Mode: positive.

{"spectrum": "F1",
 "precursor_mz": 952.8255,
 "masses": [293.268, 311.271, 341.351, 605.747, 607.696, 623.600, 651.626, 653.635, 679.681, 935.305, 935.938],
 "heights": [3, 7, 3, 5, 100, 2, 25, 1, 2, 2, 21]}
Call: Best ion formula, uncertain: C61H110NO6+. Retention 71.7 min.

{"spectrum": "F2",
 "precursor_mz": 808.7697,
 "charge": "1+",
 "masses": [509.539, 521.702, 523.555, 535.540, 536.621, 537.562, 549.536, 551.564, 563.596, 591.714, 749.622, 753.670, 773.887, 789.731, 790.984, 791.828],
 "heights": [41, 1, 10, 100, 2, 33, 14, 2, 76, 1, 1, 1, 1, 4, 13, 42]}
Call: Best ion formula, uncertain: C51H102NO5+. This scan alone may not settle the call. Retention 71.8 min.

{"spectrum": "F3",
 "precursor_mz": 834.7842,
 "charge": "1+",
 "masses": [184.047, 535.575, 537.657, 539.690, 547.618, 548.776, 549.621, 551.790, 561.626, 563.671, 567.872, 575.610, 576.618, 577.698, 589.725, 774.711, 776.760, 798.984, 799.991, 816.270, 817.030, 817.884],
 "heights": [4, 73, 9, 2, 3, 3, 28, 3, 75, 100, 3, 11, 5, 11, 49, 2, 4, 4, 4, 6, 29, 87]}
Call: Best ion formula, uncertain: C53H104NO5+. Retention 71.8 min.

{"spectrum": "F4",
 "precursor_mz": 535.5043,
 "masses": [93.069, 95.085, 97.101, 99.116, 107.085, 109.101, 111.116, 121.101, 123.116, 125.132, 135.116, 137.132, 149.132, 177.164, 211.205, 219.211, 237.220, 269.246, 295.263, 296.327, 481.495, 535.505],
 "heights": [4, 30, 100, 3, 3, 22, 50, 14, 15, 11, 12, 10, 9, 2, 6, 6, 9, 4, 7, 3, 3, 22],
 "ion": ["C7H9+", "C7H11+", "C7H13+", "", "", "C8H13+", "C8H15+", "C9H13+", "C9H15+", "C9H17+", "C10H15+", "C10H17+", "C11H17+", "", "C14H27O+", "C16H27+", "C16H29O+", "C17H33O2+", "C19H35O2+", "", "", "precursor"]}
Call: Best ion formula, uncertain: C35H67O3+. Retention 71.8 min.

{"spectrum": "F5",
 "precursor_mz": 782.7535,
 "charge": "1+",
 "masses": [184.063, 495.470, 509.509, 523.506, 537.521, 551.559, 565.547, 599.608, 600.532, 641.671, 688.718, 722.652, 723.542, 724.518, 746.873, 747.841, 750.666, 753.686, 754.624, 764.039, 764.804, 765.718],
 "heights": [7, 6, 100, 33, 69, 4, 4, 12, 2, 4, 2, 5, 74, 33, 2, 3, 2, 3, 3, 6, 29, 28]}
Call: Best ion formula, uncertain: C49H100NO5+. Retention 71.8 min.

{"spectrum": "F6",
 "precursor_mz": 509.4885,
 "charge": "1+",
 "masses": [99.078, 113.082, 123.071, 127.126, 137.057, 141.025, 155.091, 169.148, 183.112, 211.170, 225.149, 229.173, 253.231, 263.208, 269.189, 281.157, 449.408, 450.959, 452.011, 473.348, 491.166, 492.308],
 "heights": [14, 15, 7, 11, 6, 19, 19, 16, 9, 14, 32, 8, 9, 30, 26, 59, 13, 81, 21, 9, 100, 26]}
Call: Best ion formula, uncertain: C33H65O3+. This scan alone may not settle the call. Much of the strong signal is not assigned to this ion. Retention 71.8 min.

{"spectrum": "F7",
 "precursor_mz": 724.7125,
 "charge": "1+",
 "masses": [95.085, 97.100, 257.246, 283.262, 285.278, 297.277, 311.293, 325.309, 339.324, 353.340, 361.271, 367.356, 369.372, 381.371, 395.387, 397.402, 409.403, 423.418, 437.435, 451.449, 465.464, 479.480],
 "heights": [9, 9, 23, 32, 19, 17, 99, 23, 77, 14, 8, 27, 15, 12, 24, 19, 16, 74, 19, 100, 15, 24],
 "ion": ["C7H11+", "C7H13+", "C16H33O2+", "C18H35O2+", "C18H37O2+", "C19H37O2+", "C20H39O2+", "C21H41O2+", "C22H43O2+", "C23H45O2+", "", "C24H47O2+", "C24H49O2+", "C25H49O2+", "C26H51O2+", "C26H53O2+", "C27H53O2+", "C28H55O2+", "C29H57O2+", "C30H59O2+", "C31H61O2+", "C32H63O2+"]}
Call: [M+NH4]+ of C46H90O4; a weak lead is 2-hexadecanoyloxytetradecyl hexadecanoate, CCCCCCCCCCCCCCCC(=O)OCC(CCCCCCCCCCCC)OC(=O)CCCCCCCCCCCCCCC or something close to it. Retention 71.8 min.

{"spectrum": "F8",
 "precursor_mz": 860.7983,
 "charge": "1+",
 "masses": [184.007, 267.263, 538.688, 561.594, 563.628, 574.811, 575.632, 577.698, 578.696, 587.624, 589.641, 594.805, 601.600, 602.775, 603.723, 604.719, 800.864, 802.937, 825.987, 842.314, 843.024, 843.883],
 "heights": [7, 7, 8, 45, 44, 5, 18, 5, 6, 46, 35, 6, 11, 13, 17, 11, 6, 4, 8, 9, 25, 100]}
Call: Best ion formula, uncertain: C55H106NO5+. This scan alone may not settle the call. Retention 71.9 min.

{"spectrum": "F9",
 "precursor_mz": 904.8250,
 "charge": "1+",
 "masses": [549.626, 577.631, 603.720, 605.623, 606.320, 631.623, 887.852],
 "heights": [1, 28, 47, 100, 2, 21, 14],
 "ion": ["", "", "", "C41H81O2+", "", "", ""]}
Call: Best ion formula, uncertain: C57H110NO6+. Retention 71.9 min.

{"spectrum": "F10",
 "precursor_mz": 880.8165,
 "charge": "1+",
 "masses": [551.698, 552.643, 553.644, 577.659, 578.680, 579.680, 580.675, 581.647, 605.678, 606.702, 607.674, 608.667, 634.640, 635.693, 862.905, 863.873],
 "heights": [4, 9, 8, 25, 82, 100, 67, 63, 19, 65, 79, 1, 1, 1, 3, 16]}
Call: Best ion formula, uncertain: C55H108NO6+. What was isolated is the M+2 isotope of that ion. Retention 71.9 min.

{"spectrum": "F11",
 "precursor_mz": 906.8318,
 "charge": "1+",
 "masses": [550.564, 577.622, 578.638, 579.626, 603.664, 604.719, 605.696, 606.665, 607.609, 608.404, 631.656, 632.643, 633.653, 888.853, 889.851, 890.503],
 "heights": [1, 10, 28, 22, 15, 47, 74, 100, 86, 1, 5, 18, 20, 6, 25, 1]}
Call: Best ion formula, uncertain: C57H110NO6+. Retention 72.0 min.

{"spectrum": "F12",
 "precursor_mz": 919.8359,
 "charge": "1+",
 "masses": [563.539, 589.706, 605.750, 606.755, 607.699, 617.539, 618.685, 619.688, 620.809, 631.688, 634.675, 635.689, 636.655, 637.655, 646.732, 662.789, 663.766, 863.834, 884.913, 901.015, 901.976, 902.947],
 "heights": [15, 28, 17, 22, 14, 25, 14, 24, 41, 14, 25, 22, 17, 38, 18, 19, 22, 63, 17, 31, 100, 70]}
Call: Best ion formula, uncertain: C57H111N2O6+. This ion alone may not settle the call. Retention 72.0 min.

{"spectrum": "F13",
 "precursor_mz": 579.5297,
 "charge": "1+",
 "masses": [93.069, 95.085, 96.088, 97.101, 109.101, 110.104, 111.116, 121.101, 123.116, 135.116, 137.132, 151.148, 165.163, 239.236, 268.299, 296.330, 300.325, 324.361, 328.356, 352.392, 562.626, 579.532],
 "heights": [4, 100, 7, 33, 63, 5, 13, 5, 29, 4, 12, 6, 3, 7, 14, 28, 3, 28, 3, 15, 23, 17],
 "ion": ["", "C7H11+", "", "C7H13+", "C8H13+", "", "C8H15+", "C9H13+", "C9H15+", "", "C10H17+", "C11H19+", "", "C16H31O+", "", "", "", "", "", "", "", "precursor"]}
Call: Best ion formula, uncertain: C37H71O4+. Retention 72.0 min.

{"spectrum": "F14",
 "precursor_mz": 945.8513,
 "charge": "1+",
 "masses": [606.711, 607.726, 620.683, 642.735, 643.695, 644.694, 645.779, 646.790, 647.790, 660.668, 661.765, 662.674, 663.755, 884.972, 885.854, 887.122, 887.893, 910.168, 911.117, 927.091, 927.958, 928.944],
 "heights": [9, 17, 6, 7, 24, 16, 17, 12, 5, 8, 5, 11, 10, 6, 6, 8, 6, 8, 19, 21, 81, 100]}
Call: Best ion formula, uncertain: C59H113N2O6+. This ion alone may not settle the call. Retention 72.0 min.

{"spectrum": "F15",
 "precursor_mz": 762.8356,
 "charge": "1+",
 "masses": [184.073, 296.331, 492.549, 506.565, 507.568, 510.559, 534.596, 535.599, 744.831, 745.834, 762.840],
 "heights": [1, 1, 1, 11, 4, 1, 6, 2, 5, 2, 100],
 "ion": ["", "C20H42N+", "C34H70N+", "C35H72N+", "", "C34H72NO+", "C37H76N+", "", "C52H106N+", "", "precursor"]}
Call: [M]+ of C52H108NO; a weak lead is hexadecyl-hydroxy-dioctadecylazanium, CCCCCCCCCCCCCCCCCC[N+](O)(CCCCCCCCCCCCCCCC)CCCCCCCCCCCCCCCCCC or something close to it. Retention 72.0 min.
Ranked candidates for C52H108NO [M]+: hexadecyl-hydroxy-dioctadecylazanium, CCCCCCCCCCCCCCCCCC[N+](O)(CCCCCCCCCCCCCCCC)CCCCCCCCCCCCCCCCCC, p=0.69; something else, p=0.31

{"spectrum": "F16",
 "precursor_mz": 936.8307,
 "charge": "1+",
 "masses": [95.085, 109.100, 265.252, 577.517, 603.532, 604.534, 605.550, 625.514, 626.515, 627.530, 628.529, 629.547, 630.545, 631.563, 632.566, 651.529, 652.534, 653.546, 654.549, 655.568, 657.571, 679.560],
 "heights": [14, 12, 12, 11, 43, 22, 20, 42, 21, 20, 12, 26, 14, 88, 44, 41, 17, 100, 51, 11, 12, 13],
 "ion": ["C7H11+", "C8H13+", "C18H33O+", "C37H69O4+", "C39H71O4+", "", "C39H73O4+", "", "", "C41H71O4+", "C40H70NO4+", "C41H73O4+", "C40H72NO4+", "C41H75O4+", "", "", "", "C43H73O4+", "", "", "", ""]}
Call: Best ion formula, uncertain: C61H110NO5+. Retention 72.1 min.

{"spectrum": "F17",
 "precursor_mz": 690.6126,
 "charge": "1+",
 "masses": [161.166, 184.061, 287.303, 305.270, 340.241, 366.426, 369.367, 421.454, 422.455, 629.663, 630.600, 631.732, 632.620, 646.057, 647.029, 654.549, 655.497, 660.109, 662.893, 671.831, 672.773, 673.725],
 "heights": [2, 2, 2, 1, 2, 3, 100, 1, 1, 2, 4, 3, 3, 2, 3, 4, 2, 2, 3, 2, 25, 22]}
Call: Best ion formula, uncertain: C47H80NO2+. This scan alone may not settle the call. Much of the strong signal is not assigned to this ion. Retention 72.2 min.

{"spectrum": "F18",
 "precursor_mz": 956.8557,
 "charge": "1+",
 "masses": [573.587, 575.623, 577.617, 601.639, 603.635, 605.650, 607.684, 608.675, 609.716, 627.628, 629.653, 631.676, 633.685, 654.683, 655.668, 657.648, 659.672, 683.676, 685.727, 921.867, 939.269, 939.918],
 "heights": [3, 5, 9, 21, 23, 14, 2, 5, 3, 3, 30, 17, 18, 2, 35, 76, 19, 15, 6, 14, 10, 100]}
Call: Best ion formula, uncertain: C61H114NO6+. Retention 72.2 min.

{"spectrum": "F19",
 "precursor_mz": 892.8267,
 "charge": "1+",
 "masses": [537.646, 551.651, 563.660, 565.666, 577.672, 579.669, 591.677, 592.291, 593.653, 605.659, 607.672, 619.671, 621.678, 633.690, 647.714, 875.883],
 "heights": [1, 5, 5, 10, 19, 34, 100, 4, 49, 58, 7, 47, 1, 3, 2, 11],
 "ion": ["", "", "", "", "", "", "C42H87+", "", "", "C42H85O+", "C42H87O+", "C43H87O+", "", "", "", ""]}
Call: Best ion formula, uncertain: C56H110NO6+. Retention 72.3 min.

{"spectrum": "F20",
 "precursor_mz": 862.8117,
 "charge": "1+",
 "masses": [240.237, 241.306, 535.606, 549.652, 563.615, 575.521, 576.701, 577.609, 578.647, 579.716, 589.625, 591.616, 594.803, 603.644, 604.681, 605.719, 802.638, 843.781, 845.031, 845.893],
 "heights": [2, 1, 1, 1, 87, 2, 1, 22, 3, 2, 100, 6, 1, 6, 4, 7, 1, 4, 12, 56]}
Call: Best ion formula, uncertain: C55H108NO5+. This scan alone may not settle the call. Retention 72.4 min.

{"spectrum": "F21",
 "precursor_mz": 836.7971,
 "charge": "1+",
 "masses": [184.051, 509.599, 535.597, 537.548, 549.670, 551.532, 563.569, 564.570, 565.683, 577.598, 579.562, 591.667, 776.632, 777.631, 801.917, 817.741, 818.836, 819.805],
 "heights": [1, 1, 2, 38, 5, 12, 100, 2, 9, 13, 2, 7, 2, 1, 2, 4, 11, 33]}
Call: Best ion formula, uncertain: C53H106NO5+. This scan alone may not settle the call. Retention 72.4 min.

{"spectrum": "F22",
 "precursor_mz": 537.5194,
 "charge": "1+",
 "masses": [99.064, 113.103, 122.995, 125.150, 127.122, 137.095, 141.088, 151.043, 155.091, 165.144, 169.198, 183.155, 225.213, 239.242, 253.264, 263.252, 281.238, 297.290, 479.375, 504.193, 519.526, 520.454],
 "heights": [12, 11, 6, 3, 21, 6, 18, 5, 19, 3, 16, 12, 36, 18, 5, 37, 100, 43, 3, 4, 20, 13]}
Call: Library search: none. No formula scored well. Fragments with one fitting formula: 137.095 C9H13O+, 127.122 C7H15N2+. Retention 72.4 min.

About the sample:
Species: Homo sapiens
Instrument: LTQ Orbitrap Velos
Study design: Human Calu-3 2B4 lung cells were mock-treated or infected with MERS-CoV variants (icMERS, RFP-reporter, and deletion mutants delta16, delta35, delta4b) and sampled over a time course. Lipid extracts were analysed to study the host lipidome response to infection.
Time: 18 hours
Method: lipidomics, positive mode
Material: Calu-3 2B4 cells
Treatment: MERS-CoV expressing RFP infection
Study: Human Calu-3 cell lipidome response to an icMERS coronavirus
